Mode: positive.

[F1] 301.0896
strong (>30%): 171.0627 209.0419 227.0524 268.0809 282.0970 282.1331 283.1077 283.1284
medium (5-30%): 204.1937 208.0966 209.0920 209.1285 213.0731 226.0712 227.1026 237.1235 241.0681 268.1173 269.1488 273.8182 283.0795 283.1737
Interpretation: No annotation. Observed at 70 s.

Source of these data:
Organism listed for the study: Bacteria
Mass spectrometer: LTQ Orbitrap
Study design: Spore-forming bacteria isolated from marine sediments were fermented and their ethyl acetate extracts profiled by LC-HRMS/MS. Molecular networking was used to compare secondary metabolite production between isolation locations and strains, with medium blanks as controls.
Material: fermentation extract (cells and resin, ethyl acetate)
Medium: ISP-2 broth with sea salt
Method: LTQ Orbitrap positive mode
Strain: isolate KP133
Study: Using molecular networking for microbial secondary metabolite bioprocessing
